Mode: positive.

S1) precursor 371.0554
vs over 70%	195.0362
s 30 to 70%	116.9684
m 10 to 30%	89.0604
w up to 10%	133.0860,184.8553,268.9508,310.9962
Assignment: Likely metal adduct ion. Elutes at 40.0 min.

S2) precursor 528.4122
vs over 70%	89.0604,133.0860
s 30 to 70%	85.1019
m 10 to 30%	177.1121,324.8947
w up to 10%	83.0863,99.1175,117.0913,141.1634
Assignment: [M+NH4]+ of C26H54O9; a weak lead is CCCCCCCCCCOCCOCCOCCOCCOCCOCCOCCOCCO or something close to it. Class: Organooxygen compounds. Elutes at 40.0 min.
Peak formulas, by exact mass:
177.1121 C8H17O4+
141.1634 C10H21+
133.0860 C6H13O3+
89.0604 C4H9O2+
85.1019 C6H13+
83.0863 C6H11+
Ranked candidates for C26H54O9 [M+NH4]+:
CCCCCCCCCCOCCOCCOCCOCCOCCOCCOCCOCCO: 0.29
CC(C)CCCCCCCOCCOCCOCCOCCOCCOCCOCCOCCO: 0.08
CCCCCC(CCC)COCCOCCOCCOCCOCCOCCOCCOCCO: 0.04
none of these: 0.59

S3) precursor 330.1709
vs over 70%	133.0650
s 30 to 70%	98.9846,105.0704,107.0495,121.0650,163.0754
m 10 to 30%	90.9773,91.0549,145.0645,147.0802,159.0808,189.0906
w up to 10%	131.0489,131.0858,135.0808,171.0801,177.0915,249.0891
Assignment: [M+NH4]+ of C19H20O4; a weak lead is c1cc(OCC2CO2)ccc1Cc1ccc(OCC2CO2)cc1 or something close to it. Class: Benzene and substituted derivatives. Elutes at 39.8 min.
Peak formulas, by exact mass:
177.0915 C11H13O2+
163.0754 C10H11O2+
159.0808 C11H11O+
147.0802 C10H11O+
145.0645 C10H9O+
135.0808 C9H11O+
133.0650 C9H9O+
131.0858 C10H11+
131.0489 C9H7O+
121.0650 C8H9O+
107.0495 C7H7O+
105.0704 C8H9+
91.0549 C7H7+
Ranked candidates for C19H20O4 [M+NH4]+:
c1cc(OCC2CO2)ccc1Cc1ccc(OCC2CO2)cc1: 0.18
c1ccc(OCC2CO2)c(Cc2ccccc2OCC2CO2)c1: 0.12
c1ccc(OCC2CO2)c(Cc2ccc(OCC3CO3)cc2)c1: 0.07
none of these: 0.63

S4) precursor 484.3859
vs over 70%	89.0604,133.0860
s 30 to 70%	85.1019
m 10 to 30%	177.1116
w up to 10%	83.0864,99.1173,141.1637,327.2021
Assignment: [M+NH4]+ of C24H50O8; a weak lead is CCCCCCCCCCOCCOCCOCCOCCOCCOCCOCCO or something close to it. Class: Organooxygen compounds. Elutes at 39.8 min.
Peak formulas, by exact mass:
133.0860 C6H13O3+
89.0604 C4H9O2+
85.1019 C6H13+
83.0864 C6H11+
Ranked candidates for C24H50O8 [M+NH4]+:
CCCCCCCCCCOCCOCCOCCOCCOCCOCCOCCO: 0.31
CC(C)CCCCCCCOCCOCCOCCOCCOCCOCCOCCO: 0.04
none of these: 0.65

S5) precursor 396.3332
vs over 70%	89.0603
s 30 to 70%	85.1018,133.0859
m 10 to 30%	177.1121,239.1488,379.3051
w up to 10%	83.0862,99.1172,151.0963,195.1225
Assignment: [M+NH4]+ of C20H42O6; a weak lead is 2-[2-[2-[2-(2-decoxyethoxy)ethoxy]ethoxy]ethoxy]ethanol, CCCCCCCCCCOCCOCCOCCOCCOCCO or something close to it. Class: Organooxygen compounds. Elutes at 39.9 min.
Peak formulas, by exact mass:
177.1121 C8H17O4+
151.0963 C6H15O4+
133.0859 C6H13O3+
99.1172 C7H15+
89.0603 C4H9O2+
85.1018 C6H13+
83.0862 C6H11+
Ranked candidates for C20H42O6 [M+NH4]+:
2-[2-[2-[2-(2-decoxyethoxy)ethoxy]ethoxy]ethoxy]ethanol, CCCCCCCCCCOCCOCCOCCOCCOCCO: 0.32
CCCCC(C)CCCCOCCOCCOCCOCCOCCO: 0.06
CCCCCCC(C)CCOCCOCCOCCOCCOCCO: 0.05
CC(C)CCCCCCCOCCOCCOCCOCCOCCO: 0.04
CCCCCC(C)CCCOCCOCCOCCOCCOCCO: 0.04
none of these: 0.49

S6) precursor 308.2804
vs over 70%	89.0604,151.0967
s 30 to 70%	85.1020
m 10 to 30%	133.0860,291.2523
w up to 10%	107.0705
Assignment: [M+NH4]+ of C16H34O4; a weak lead is 2-[2-(2-decoxyethoxy)ethoxy]ethanol, CCCCCCCCCCOCCOCCOCCO or something close to it. Class: Organooxygen compounds. Elutes at 40.0 min.
Peak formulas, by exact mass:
151.0967 C6H15O4+
107.0705 C4H11O3+
85.1020 C6H13+
Ranked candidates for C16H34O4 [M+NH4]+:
2-[2-(2-decoxyethoxy)ethoxy]ethanol, CCCCCCCCCCOCCOCCOCCO: 0.34
2-[2-[2-(8-methylnonoxy)ethoxy]ethoxy]ethanol, CC(C)CCCCCCCOCCOCCOCCO: 0.11
none of these: 0.55

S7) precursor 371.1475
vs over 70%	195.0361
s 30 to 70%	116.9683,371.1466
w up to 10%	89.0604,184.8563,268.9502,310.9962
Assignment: Best ion formula, uncertain: C21H23O6+. May be an in-source fragment. Some main peaks are unassigned, so the spectrum may be mixed. Elutes at 39.8 min.

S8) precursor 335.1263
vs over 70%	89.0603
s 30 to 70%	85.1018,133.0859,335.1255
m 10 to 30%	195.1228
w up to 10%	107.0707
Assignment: Ion C19H20NaO4+, likely [M+Na]+ of C19H20O4; structure open. This ion alone may not settle the call. Elutes at 39.8 min.
Peak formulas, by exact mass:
335.1255 C19H20NaO4+ (precursor)
107.0707 C4H11O3+
85.1018 C6H13+

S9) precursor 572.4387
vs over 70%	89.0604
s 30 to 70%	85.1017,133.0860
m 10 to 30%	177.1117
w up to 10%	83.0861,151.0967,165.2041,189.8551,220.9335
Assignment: [M+NH4]+ of C28H58O10; a weak lead is CCCCCCCCCCOCCOCCOCCOCCOCCOCCOCCOCCOCCO or something close to it. Class: Organooxygen compounds. Elutes at 39.9 min.
Peak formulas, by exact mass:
133.0860 C6H13O3+
89.0604 C4H9O2+
85.1017 C6H13+
83.0861 C6H11+
Ranked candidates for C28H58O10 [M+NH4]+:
CCCCCCCCCCOCCOCCOCCOCCOCCOCCOCCOCCOCCO: 0.31
CC(C)CCCCCCCOCCOCCOCCOCCOCCOCCOCCOCCOCCO: 0.04
none of these: 0.65

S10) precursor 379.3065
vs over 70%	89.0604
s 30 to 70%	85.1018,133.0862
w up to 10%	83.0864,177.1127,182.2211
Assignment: [M+H]+ of C20H42O6; a weak lead is 2-[2-[2-[2-(2-decoxyethoxy)ethoxy]ethoxy]ethoxy]ethanol, CCCCCCCCCCOCCOCCOCCOCCOCCO or something close to it. Class: Organooxygen compounds. Elutes at 40.1 min.
Peak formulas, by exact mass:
177.1127 C8H17O4+
133.0862 C6H13O3+
89.0604 C4H9O2+
85.1018 C6H13+
83.0864 C6H11+
Ranked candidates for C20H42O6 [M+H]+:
2-[2-[2-[2-(2-decoxyethoxy)ethoxy]ethoxy]ethoxy]ethanol, CCCCCCCCCCOCCOCCOCCOCCOCCO: 0.42
CCCCCCC(C)CCOCCOCCOCCOCCOCCO: 0.06
none of these: 0.52

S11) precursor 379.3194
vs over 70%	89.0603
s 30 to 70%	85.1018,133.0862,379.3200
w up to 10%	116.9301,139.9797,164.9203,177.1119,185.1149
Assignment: Best ion formula, uncertain: C22H44NaO3+. Elutes at 39.8 min.
Peak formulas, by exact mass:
379.3200 C22H44NaO3+ (precursor)
185.1149 C8H18NaO3+
85.1018 C6H13+

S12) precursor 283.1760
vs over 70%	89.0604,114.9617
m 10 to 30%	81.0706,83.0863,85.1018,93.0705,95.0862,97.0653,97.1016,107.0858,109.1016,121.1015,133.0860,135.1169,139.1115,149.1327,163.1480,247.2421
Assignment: Best ion formula, uncertain: C12H27O7+. Elutes at 39.8 min.
Peak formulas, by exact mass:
149.1327 C11H17+
139.1115 C9H15O+
135.1169 C10H15+
133.0860 C6H13O3+
121.1015 C9H13+
109.1016 C8H13+
107.0858 C8H11+
97.1016 C7H13+
97.0653 C6H9O+
95.0862 C7H11+
93.0705 C7H9+
89.0604 C4H9O2+
85.1018 C6H13+
83.0863 C6H11+
81.0706 C6H9+

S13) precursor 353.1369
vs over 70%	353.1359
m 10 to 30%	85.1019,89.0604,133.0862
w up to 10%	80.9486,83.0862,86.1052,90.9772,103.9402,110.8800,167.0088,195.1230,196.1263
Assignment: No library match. Formula: undetermined. Low-mass fragments fit 133.0862 C6H13O3+, 89.0604 C4H9O2+, 85.1019 C6H13+, 83.0862 C6H11+. Elutes at 40.0 min.

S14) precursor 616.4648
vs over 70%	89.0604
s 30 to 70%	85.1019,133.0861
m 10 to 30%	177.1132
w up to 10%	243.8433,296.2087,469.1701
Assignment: [M+NH4]+ of C30H62O11; a weak lead is CCCCCCCCCCOCCOCCOCCOCCOCCOCCOCCOCCOCCOCCO or something close to it. Class: Organooxygen compounds. Elutes at 40.0 min.
Peak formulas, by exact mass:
296.2087 C13H30NO6+
177.1132 C8H17O4+
133.0861 C6H13O3+
89.0604 C4H9O2+
85.1019 C6H13+
Ranked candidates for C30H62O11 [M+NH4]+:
CCCCCCCCCCOCCOCCOCCOCCOCCOCCOCCOCCOCCOCCO: 0.36
none of these: 0.64

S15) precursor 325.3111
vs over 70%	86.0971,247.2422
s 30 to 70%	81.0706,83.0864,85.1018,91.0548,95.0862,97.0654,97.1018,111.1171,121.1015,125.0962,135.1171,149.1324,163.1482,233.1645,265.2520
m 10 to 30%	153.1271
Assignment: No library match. Formula: undetermined. Low-mass fragments fit 121.1015 C9H13+, 111.1171 C8H15+, 97.1018 C7H13+, 97.0654 C6H9O+, 95.0862 C7H11+, 91.0548 C7H7+, 86.0971 C5H12N+, 85.1018 C6H13+, 83.0864 C6H11+, 81.0706 C6H9+. Elutes at 39.9 min.

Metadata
Source: Homo sapiens
Acquired on: Exactive (Thermo Scientific)
Preparation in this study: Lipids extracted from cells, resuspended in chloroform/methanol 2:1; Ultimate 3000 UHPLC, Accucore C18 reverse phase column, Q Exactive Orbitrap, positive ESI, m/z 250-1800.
This injection: treatment: palmitate; extract: chloroform/methanol; strain: HepG2; material: hepatoma cells
Dataset: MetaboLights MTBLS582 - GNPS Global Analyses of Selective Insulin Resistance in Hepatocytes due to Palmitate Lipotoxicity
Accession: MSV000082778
